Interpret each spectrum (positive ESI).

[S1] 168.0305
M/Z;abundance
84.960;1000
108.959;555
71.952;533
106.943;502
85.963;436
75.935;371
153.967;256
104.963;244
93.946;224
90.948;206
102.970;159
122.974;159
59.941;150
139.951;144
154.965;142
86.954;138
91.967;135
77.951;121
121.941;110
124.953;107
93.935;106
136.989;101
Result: Reads as inorganic or metal-containing ion. Eluted at 9.9 min.

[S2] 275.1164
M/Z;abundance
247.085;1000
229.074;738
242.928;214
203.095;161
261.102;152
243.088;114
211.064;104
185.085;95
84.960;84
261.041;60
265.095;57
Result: Reads as calcium adduct ion (CaC11H23O5+). Eluted at 10.0 min.

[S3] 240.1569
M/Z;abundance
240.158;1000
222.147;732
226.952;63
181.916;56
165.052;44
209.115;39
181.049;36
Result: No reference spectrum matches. Tentative formulas, best first: C11H23NNaO3+ (31% of fragment height). Neutral losses: H2O to 222.147. Eluted at 9.9 min.

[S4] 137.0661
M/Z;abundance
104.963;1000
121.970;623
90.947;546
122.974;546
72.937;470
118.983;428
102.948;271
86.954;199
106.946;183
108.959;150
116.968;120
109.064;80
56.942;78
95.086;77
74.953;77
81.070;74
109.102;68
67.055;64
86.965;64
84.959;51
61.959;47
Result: Reads as inorganic or metal-containing ion. Eluted at 10.0 min.

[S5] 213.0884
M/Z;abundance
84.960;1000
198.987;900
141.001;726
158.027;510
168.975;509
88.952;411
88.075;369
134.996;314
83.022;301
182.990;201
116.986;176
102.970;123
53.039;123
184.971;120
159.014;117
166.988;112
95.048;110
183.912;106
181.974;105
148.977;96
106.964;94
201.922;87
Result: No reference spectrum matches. No confident formula. Eluted at 9.9 min.

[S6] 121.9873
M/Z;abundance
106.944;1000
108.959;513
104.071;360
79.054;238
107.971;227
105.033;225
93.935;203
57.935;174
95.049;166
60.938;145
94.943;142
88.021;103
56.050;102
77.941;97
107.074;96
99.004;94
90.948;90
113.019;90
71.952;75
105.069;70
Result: Reads as inorganic or metal-containing ion. This scan alone may not settle the call. Eluted at 9.9 min.

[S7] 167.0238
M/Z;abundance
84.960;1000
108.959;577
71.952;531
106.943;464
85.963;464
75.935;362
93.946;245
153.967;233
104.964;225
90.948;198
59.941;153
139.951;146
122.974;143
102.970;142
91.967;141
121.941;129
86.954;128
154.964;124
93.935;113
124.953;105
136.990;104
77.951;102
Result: Reads as inorganic or metal-containing ion. Eluted at 9.9 min.

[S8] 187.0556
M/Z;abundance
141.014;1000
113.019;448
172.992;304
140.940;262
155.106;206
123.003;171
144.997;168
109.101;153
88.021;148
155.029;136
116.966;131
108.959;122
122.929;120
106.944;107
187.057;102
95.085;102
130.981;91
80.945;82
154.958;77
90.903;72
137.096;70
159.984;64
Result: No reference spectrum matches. No confident formula. Neutral losses: CH4O to 155.029, C2H6O to 141.014. Eluted at 9.9 min.

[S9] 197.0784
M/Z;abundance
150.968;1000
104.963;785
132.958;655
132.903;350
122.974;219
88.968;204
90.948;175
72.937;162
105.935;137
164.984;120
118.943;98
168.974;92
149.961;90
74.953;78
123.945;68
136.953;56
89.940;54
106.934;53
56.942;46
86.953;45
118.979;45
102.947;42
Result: Reads as inorganic or metal-containing ion. Eluted at 9.9 min.

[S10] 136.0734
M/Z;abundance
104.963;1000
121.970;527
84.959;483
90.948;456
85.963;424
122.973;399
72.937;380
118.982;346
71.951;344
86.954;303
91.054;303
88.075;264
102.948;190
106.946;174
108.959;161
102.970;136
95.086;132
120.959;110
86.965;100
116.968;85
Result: Reads as inorganic or metal-containing ion. Eluted at 10.0 min.

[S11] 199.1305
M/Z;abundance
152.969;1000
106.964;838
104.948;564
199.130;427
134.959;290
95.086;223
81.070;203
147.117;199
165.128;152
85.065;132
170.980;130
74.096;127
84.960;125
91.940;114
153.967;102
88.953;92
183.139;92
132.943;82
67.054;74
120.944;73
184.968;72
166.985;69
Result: Reads as inorganic or metal-containing ion. Eluted at 9.9 min.

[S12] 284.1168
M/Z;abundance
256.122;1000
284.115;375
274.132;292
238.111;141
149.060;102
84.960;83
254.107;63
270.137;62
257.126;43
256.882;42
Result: Reads as calcium adduct ion (CaC12H22NO4+). Eluted at 9.9 min.

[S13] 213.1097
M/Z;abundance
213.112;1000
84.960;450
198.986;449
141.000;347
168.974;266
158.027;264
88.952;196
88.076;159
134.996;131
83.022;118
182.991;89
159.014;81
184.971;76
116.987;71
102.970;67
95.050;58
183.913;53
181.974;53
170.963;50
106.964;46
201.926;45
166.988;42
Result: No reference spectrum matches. No confident formula. Eluted at 9.9 min.

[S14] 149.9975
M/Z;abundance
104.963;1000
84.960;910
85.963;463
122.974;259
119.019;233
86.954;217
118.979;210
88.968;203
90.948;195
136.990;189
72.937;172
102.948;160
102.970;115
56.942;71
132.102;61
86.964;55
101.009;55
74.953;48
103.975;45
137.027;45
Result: Reads as inorganic or metal-containing ion. Eluted at 9.9 min.

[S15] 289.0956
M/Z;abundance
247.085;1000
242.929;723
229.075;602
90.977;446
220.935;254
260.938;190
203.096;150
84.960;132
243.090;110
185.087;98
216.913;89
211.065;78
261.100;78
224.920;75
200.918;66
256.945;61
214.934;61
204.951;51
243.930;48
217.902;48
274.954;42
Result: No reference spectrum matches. No confident formula. Neutral losses: C2H2O to 247.085, CH2O2 to 243.090, C2H4O2 to 229.075, C3H2O3 to 203.096. Eluted at 10.0 min.

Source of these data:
Organism or sample type: Mus musculus
Mass spectrometer: Q Exactive HF
Study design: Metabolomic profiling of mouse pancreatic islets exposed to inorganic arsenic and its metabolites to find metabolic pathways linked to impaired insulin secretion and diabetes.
Material: pancreatic islets
Title: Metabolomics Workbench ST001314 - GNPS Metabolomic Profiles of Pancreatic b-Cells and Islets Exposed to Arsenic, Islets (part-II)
